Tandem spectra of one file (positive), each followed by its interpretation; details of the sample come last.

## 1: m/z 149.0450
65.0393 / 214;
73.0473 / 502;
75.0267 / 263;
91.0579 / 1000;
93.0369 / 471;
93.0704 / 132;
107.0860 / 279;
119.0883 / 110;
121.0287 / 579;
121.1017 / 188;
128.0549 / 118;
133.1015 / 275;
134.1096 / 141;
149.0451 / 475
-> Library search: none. No confident formula. RT = 4.8 min

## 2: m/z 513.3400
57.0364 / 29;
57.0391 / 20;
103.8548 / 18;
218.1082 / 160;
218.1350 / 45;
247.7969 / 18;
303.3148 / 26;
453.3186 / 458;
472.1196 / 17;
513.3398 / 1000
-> Best ion formula, uncertain: C26H50NaO8+. Estimated probability 0.68. RT = 4.7 min.
Peak assignments: 453.3186: C24H46NaO6+; 513.3398: C26H50NaO8+ (precursor)
Structure candidates for C26H50O8 [M+Na]+, most likely first: Tetrasclerol C, CCCCCCCCCC(O)C(O)CCC(O)C(O)CCCC(CCCCC(=O)O)OC(C)=O: 0.30; something else: 0.70

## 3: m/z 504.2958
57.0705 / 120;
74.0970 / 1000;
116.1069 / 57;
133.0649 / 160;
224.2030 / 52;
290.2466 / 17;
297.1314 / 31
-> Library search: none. Tentative formulas, best first: C28H42NO7+ 0.77. If C28H42NO7+: fragment formulas: 133.0649 C9H9O+, 57.0705 C4H9+. RT = 4.9 min

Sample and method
Organisms in the study include: Botrytis cinerea, Bacillus subtilis
Instrument: Q Exactive HF
Method: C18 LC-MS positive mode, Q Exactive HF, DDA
Data set: Botrytis-Bacillus - Interaction
